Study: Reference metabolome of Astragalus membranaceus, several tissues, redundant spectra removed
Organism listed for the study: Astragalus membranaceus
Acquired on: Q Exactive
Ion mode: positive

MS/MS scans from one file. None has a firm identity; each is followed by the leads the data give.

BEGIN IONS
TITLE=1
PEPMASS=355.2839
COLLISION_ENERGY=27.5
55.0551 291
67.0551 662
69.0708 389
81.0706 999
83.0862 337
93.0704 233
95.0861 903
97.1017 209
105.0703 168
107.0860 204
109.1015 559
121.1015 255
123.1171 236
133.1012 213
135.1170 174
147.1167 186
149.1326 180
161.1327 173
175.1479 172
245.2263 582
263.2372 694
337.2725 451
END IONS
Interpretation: Ion C21H39O4+, likely [M+H]+ of C21H38O4; structure open. (p = 0.96).
Annotated peaks: m/z 55.0551 C4H7+ | m/z 67.0551 C5H7+ | m/z 69.0708 C5H9+ | m/z 81.0706 C6H9+ | m/z 83.0862 C6H11+ | m/z 93.0704 C7H9+ | m/z 95.0861 C7H11+ | m/z 97.1017 C7H13+ | m/z 105.0703 C8H9+ | m/z 107.0860 C8H11+ | m/z 109.1015 C8H13+ | m/z 121.1015 C9H13+ | m/z 123.1171 C9H15+ | m/z 133.1012 C10H13+ | m/z 135.1170 C10H15+ | m/z 147.1167 C11H15+ | m/z 149.1326 C11H17+ | m/z 161.1327 C12H17+ | m/z 175.1479 C13H19+ | m/z 245.2263 C18H29+ | m/z 263.2372 C18H31O+

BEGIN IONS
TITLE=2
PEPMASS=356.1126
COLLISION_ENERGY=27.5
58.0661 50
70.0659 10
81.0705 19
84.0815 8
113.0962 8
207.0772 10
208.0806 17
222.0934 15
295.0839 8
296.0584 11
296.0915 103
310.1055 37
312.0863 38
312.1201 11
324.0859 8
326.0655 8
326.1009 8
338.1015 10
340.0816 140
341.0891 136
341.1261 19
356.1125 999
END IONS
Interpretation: Ion C19H18NO6+, likely [M+H]+ of C19H17NO6; structure open. (p = 0.79).
Annotated peaks: m/z 58.0661 C3H8N+ | m/z 70.0659 C4H8N+ | m/z 81.0705 C6H9+ | m/z 84.0815 C5H10N+ | m/z 296.0915 C17H14NO4+ | m/z 312.0863 C17H14NO5+ | m/z 326.0655 C17H12NO6+ | m/z 340.0816 C18H14NO6+ | m/z 341.0891 C18H15NO6+• | m/z 356.1125 C19H18NO6+ precursor

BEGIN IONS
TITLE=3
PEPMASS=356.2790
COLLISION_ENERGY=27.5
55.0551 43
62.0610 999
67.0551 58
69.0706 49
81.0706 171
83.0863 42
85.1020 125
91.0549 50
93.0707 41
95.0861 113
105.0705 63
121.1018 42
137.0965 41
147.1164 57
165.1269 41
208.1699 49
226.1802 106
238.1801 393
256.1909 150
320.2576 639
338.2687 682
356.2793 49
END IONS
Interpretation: Ion C20H38NO4+, likely [M+H]+ of C20H37NO4; structure open. Likely class: Organonitrogen compounds. (p = 0.86).
Annotated peaks: m/z 55.0551 C4H7+ | m/z 62.0610 C2H8NO+ | m/z 67.0551 C5H7+ | m/z 69.0706 C5H9+ | m/z 81.0706 C6H9+ | m/z 83.0863 C6H11+ | m/z 85.1020 C6H13+ | m/z 91.0549 C7H7+ | m/z 93.0707 C7H9+ | m/z 95.0861 C7H11+ | m/z 105.0705 C8H9+ | m/z 121.1018 C9H13+ | m/z 137.0965 C9H13O+ | m/z 147.1164 C11H15+ | m/z 165.1269 C11H17O+ | m/z 208.1699 C13H22NO+ | m/z 226.1802 C13H24NO2+ | m/z 238.1801 C14H24NO2+ | m/z 256.1909 C14H26NO3+ | m/z 338.2687 C20H36NO3+ | m/z 356.2793 C20H38NO4+ precursor

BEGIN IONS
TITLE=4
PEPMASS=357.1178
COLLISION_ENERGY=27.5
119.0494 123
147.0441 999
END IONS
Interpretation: Ion C16H21O9+, likely [M+H]+ of C16H20O9; structure open. (p = 0.85).
Candidates for C16H20O9 [M+H]+, with the chance of each: COC1(O)C(O)C(O)C(O)C(O)C1OC(=O)C=Cc1ccc(O)cc1, p=0.13 | not listed, p=0.87
Annotated peaks: m/z 119.0494 C8H7O+ | m/z 147.0441 C9H7O2+

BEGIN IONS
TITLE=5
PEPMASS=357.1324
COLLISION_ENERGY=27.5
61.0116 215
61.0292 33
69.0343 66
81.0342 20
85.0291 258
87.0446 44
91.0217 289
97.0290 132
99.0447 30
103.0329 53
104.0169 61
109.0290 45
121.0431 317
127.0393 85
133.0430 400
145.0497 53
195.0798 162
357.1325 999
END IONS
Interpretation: Tentative formulas, best first: C12H25N2O8S+, score 0.58. Assuming C12H25N2O8S+: fragment formulas: 195.0798 C6H15N2O3S+, 145.0497 C6H9O4+, 133.0430 C4H9N2OS+, 127.0393 C6H7O3+, 121.0431 C3H9N2OS+, 109.0290 C6H5O2+, 104.0169 C3H6NOS+, 103.0329 C3H7N2S+, 99.0447 C5H7O2+, 97.0290 C5H5O2+, 91.0217 C3H7OS+, 87.0446 C4H7O2+, 85.0291 C4H5O2+, 81.0342 C5H5O+, 69.0343 C4H5O+, 61.0292 C2H5O2+, 61.0116 C2H5S+. Precursor loses C6H10O5 to 195.0798.

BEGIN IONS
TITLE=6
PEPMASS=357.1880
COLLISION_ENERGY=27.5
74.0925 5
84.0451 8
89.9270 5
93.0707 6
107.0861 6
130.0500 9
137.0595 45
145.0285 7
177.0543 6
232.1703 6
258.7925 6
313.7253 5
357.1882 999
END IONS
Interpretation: Small ions: 130.0500 C5H8NO3+, 107.0861 C8H11+, 84.0451 C4H6NO+. Often a marker: 84.0451 (glutamate or glutamine fragment); isomers are possible.

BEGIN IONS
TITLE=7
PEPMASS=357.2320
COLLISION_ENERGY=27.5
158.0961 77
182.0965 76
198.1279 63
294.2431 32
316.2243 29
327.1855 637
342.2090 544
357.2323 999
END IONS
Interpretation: Ion C25H29N2+, likely [M]+ of C25H29N2; structure open. (p = 0.78).
Candidates, with the chance of each: CN1C(=CC=CC2=[N+](C)c3ccccc3C2(C)C)C(C)(C)c2ccccc21 as [M]+, p=0.44 | Cc1ccc2c(c1)C(C)(C)C(C=CC=C1Nc3ccc(C)cc3C1(C)C)=N2 as [M+H]+, p=0.05 | not listed, p=0.51
Annotated peaks: m/z 158.0961 C11H12N+ | m/z 182.0965 C13H12N+ | m/z 198.1279 C14H16N+ | m/z 327.1855 C23H23N2+ | m/z 342.2090 C24H26N2+• | m/z 357.2323 C25H29N2+ precursor

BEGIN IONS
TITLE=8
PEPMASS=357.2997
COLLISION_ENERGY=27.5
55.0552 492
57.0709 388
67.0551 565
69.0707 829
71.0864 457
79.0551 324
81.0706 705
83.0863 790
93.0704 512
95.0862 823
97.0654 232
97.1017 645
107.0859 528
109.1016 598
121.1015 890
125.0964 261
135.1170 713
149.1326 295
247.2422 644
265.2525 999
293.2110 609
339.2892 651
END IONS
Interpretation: Tentatively the lipid MG 18:1 (C21H40O4, [M+H]+). (p = 0.50).
Annotated peaks: m/z 55.0552 C4H7+ | m/z 57.0709 C4H9+ | m/z 67.0551 C5H7+ | m/z 69.0707 C5H9+ | m/z 71.0864 C5H11+ | m/z 79.0551 C6H7+ | m/z 81.0706 C6H9+ | m/z 83.0863 C6H11+ | m/z 93.0704 C7H9+ | m/z 95.0862 C7H11+ | m/z 97.0654 C6H9O+ | m/z 97.1017 C7H13+ | m/z 107.0859 C8H11+ | m/z 109.1016 C8H13+ | m/z 121.1015 C9H13+ | m/z 125.0964 C8H13O+ | m/z 135.1170 C10H15+ | m/z 149.1326 C11H17+ | m/z 247.2422 C18H31+ | m/z 265.2525 C18H33O+ | m/z 339.2892 C21H39O3+

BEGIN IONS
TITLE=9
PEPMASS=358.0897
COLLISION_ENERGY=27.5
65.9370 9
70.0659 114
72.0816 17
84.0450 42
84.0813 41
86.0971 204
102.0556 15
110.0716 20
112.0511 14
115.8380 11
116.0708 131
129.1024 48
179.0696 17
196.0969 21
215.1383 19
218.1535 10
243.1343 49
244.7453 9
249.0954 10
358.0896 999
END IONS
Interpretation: Small ions: 129.1024 C6H13N2O+, 116.0708 C5H10NO2+, 112.0511 C4H6N3O+, 110.0716 C5H8N3+, 102.0556 C4H8NO2+, 86.0971 C5H12N+, 84.0813 C5H10N+, 84.0450 C4H6NO+. Often a marker: 86.0971 (leucine or isoleucine immonium), 84.0813 (lysine or pipecolate immonium), 84.0450 (glutamate or glutamine fragment); isomers are possible.

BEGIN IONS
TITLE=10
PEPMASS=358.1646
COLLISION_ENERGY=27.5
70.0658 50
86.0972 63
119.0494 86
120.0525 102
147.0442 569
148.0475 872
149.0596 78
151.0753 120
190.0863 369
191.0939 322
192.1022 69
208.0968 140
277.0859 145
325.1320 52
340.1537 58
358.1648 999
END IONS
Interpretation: Ion formula probably C20H24NO5+. (p = 0.70).
Annotated peaks: m/z 70.0658 C4H8N+ | m/z 86.0972 C5H12N+ | m/z 119.0494 C8H7O+ | m/z 147.0442 C9H7O2+ | m/z 149.0596 C9H9O2+ | m/z 151.0753 C9H11O2+ | m/z 190.0863 C11H12NO2+ | m/z 191.0939 C11H13NO2+• | m/z 192.1022 C11H14NO2+ | m/z 208.0968 C11H14NO3+ | m/z 277.0859 C18H13O3+ | m/z 340.1537 C20H22NO4+ | m/z 358.1648 C20H24NO5+ precursor

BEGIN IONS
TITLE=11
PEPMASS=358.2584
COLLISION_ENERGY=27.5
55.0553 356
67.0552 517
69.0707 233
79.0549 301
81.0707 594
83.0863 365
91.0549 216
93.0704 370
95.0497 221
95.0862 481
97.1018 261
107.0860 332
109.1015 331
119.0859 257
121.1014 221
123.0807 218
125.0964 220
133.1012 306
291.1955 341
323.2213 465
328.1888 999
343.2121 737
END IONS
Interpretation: Ion formula probably C19H36NO5+. (p = 0.67).
Annotated peaks: m/z 55.0553 C4H7+ | m/z 67.0552 C5H7+ | m/z 69.0707 C5H9+ | m/z 79.0549 C6H7+ | m/z 81.0707 C6H9+ | m/z 83.0863 C6H11+ | m/z 91.0549 C7H7+ | m/z 93.0704 C7H9+ | m/z 95.0497 C6H7O+ | m/z 95.0862 C7H11+ | m/z 97.1018 C7H13+ | m/z 107.0860 C8H11+ | m/z 109.1015 C8H13+ | m/z 119.0859 C9H11+ | m/z 121.1014 C9H13+ | m/z 123.0807 C8H11O+ | m/z 125.0964 C8H13O+ | m/z 133.1012 C10H13+ | m/z 291.1955 C18H27O3+ | m/z 323.2213 C19H31O4+

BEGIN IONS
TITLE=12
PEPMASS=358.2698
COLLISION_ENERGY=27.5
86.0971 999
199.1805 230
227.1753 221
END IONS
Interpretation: Ion C18H36N3O4+, likely [M+H]+ of C18H35N3O4; structure open. (p = 0.98).
Candidates for C18H35N3O4 [M+H]+, with the chance of each: Leu-leu-leu, CC(C)CC(N)C(=O)NC(CC(C)C)C(=O)NC(CC(C)C)C(=O)O, p=0.15 | Ile-Ile-Ile, CCC(C)C(N)C(=O)NC(C(=O)NC(C(=O)O)C(C)CC)C(C)CC, p=0.04 | not listed, p=0.81
Annotated peaks: m/z 86.0971 C5H12N+ | m/z 199.1805 C11H23N2O+ | m/z 227.1753 C12H23N2O2+

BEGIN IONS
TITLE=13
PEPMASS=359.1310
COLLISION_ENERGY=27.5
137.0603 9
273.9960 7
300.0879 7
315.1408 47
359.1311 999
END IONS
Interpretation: Ion formula probably C14H24NaO9+. (p = 0.52).
Annotated peaks: m/z 137.0603 C8H9O2+ | m/z 315.1408 C13H24NaO7+ | m/z 359.1311 C14H24NaO9+ precursor

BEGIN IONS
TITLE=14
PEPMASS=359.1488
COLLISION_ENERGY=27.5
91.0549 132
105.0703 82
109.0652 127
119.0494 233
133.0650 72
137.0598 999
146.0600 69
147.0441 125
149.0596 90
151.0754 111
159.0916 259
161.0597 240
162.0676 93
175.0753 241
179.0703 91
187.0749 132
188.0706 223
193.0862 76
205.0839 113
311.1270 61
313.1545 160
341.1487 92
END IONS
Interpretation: [M+H-H2O]+ of C20H24O7; best candidate, uncertain: COc1cc(C(O)C(CO)Oc2ccc(C=CCO)cc2OC)ccc1O. (p = 0.57).
Candidates for C20H24O7 [M+H-H2O]+, with the chance of each: COc1cc(C(O)C(CO)Oc2ccc(C=CCO)cc2OC)ccc1O, p=0.57 | not listed, p=0.43
Annotated peaks: m/z 91.0549 C7H7+ | m/z 105.0703 C8H9+ | m/z 109.0652 C7H9O+ | m/z 119.0494 C8H7O+ | m/z 133.0650 C9H9O+ | m/z 137.0598 C8H9O2+ | m/z 147.0441 C9H7O2+ | m/z 149.0596 C9H9O2+ | m/z 151.0754 C9H11O2+ | m/z 161.0597 C10H9O2+ | m/z 175.0753 C11H11O2+ | m/z 179.0703 C10H11O3+ | m/z 187.0749 C12H11O2+ | m/z 193.0862 C11H13O3+

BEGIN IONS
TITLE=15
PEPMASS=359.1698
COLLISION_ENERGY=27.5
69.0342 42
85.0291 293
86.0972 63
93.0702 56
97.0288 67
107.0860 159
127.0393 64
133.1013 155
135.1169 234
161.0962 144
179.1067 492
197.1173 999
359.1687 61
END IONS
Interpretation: [M+H]+ of C17H26O8; a weak lead is CC1(C)CC(OC2OC(CO)C(O)C(O)C2O)CC2(C)OC(=O)C=C12 or something close to it. (p = 0.62).
Candidates for C17H26O8 [M+H]+, with the chance of each: CC1(C)CC(OC2OC(CO)C(O)C(O)C2O)CC2(C)OC(=O)C=C12, p=0.62 | not listed, p=0.38
Annotated peaks: m/z 69.0342 C4H5O+ | m/z 85.0291 C4H5O2+ | m/z 93.0702 C7H9+ | m/z 97.0288 C5H5O2+ | m/z 107.0860 C8H11+ | m/z 127.0393 C6H7O3+ | m/z 133.1013 C10H13+ | m/z 135.1169 C10H15+ | m/z 161.0962 C11H13O+ | m/z 179.1067 C11H15O2+ | m/z 197.1173 C11H17O3+ | m/z 359.1687 C17H27O8+ precursor

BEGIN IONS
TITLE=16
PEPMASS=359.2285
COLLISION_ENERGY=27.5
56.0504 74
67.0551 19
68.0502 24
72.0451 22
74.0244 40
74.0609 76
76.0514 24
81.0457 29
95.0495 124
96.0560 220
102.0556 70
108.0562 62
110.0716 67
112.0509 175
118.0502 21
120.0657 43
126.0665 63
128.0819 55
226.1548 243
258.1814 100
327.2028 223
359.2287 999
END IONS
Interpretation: Ion formula probably C16H31N4O5+. (p = 0.68).
Annotated peaks: m/z 56.0504 C3H6N+ | m/z 67.0551 C5H7+ | m/z 68.0502 C4H6N+ | m/z 72.0451 C3H6NO+ | m/z 74.0244 C2H4NO2+ | m/z 74.0609 C3H8NO+ | m/z 81.0457 C4H5N2+ | m/z 95.0495 C6H7O+ | m/z 96.0560 C4H6N3+ | m/z 102.0556 C4H8NO2+ | m/z 108.0562 C5H6N3+ | m/z 110.0716 C5H8N3+ | m/z 112.0509 C4H6N3O+ | m/z 118.0502 C4H8NO3+ | m/z 120.0657 C4H10NO3+ | m/z 126.0665 C5H8N3O+ | m/z 128.0819 C5H10N3O+ | m/z 226.1548 C11H20N3O2+ | m/z 258.1814 C12H24N3O3+ | m/z 327.2028 C15H27N4O4+ | m/z 359.2287 C16H31N4O5+ precursor

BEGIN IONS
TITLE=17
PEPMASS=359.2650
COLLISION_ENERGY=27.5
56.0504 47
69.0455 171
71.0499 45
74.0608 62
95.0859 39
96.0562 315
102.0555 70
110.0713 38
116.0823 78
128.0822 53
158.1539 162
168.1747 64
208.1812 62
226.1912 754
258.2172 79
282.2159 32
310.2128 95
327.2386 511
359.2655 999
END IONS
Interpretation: Tentative formulas, best first: C17H35N4O4+, score 0.58. Top candidate: [M+H]+ of C17H34N4O4. Assuming C17H35N4O4+: fragment formulas: 327.2386 C16H31N4O3+, 310.2128 C16H28N3O3+, 258.2172 C13H28N3O2+, 226.1912 C12H24N3O+, 208.1812 C12H22N3+, 168.1747 C11H22N+, 158.1539 C9H20NO+, 128.0822 C5H10N3O+, 116.0823 C4H10N3O+, 110.0713 C5H8N3+, 102.0555 C4H8NO2+, 96.0562 C4H6N3+, 95.0859 C7H11+, 74.0608 C3H8NO+, 69.0455 C3H5N2+, 56.0504 C3H6N+. Precursor loses CH4O to 327.2386.

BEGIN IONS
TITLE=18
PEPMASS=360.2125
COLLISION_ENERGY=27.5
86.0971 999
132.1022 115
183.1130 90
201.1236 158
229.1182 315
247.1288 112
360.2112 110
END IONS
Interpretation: [M+H]+ of C16H29N3O6; a weak lead is Leu-Asp-Ile, CCC(C)C(NC(=O)C(CC(=O)O)NC(=O)C(N)CC(C)C)C(=O)O or something close to it. (p = 0.51).
Candidates for C16H29N3O6 [M+H]+, with the chance of each: Ile-Asp-Ile, CCC(C)C(N)C(=O)NC(CC(=O)O)C(=O)NC(C(=O)O)C(C)CC, p=0.13 | Leu-Asp-Ile, CCC(C)C(NC(=O)C(CC(=O)O)NC(=O)C(N)CC(C)C)C(=O)O, p=0.08 | Ile-Asp-Leu, CCC(C)C(N)C(=O)NC(CC(=O)O)C(=O)NC(CC(C)C)C(=O)O, p=0.06 | Leu-Asp-Leu, CC(C)CC(N)C(=O)NC(CC(=O)O)C(=O)NC(CC(C)C)C(=O)O, p=0.06 | not listed, p=0.67
Annotated peaks: m/z 86.0971 C5H12N+ | m/z 132.1022 C6H14NO2+ | m/z 183.1130 C9H15N2O2+ | m/z 201.1236 C9H17N2O3+ | m/z 229.1182 C10H17N2O4+ | m/z 247.1288 C10H19N2O5+ | m/z 360.2112 C16H30N3O6+ precursor

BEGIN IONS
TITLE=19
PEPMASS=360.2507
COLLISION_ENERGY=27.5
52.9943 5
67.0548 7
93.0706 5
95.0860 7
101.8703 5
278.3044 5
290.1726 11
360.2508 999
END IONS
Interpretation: Ion formula probably C20H35NNaO3+. (p = 0.73).
Annotated peaks: m/z 67.0548 C5H7+ | m/z 93.0706 C7H9+ | m/z 95.0860 C7H11+ | m/z 290.1726 C15H25NNaO3+ | m/z 360.2508 C20H35NNaO3+ precursor

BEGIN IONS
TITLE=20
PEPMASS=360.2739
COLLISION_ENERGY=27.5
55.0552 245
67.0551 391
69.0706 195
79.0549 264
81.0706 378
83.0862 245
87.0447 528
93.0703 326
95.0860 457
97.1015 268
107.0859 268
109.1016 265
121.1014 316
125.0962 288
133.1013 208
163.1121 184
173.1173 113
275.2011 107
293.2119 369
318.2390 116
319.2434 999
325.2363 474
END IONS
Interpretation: The ion is C19H38NO5+. Likely class: Fatty Acyls. (p = 1.00).
Annotated peaks: m/z 55.0552 C4H7+ | m/z 67.0551 C5H7+ | m/z 69.0706 C5H9+ | m/z 79.0549 C6H7+ | m/z 81.0706 C6H9+ | m/z 83.0862 C6H11+ | m/z 87.0447 C4H7O2+ | m/z 93.0703 C7H9+ | m/z 95.0860 C7H11+ | m/z 97.1015 C7H13+ | m/z 107.0859 C8H11+ | m/z 109.1016 C8H13+ | m/z 121.1014 C9H13+ | m/z 125.0962 C8H13O+ | m/z 133.1013 C10H13+ | m/z 163.1121 C11H15O+ | m/z 173.1173 C9H17O3+ | m/z 275.2011 C18H27O2+ | m/z 293.2119 C18H29O3+

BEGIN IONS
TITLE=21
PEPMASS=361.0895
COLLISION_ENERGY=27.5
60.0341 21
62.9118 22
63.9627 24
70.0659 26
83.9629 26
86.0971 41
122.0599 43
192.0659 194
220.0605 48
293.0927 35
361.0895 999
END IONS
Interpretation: Small ions: 122.0599 C7H8NO+, 86.0971 C5H12N+. Often a marker: 86.0971 (leucine or isoleucine immonium); isomers are possible.

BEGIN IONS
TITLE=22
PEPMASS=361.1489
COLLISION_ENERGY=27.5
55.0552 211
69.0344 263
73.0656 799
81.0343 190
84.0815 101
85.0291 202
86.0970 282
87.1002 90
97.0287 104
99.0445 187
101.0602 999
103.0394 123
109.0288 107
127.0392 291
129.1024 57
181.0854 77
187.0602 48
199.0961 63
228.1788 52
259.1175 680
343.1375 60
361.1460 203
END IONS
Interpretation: Small ions: 129.1024 C6H13N2O+, 127.0392 C6H7O3+, 109.0288 C6H5O2+, 103.0394 C4H7O3+, 101.0602 C5H9O2+, 99.0445 C5H7O2+, 97.0287 C5H5O2+, 86.0970 C5H12N+, 85.0291 C4H5O2+. Often a marker: 86.0970 (leucine or isoleucine immonium); isomers are possible.
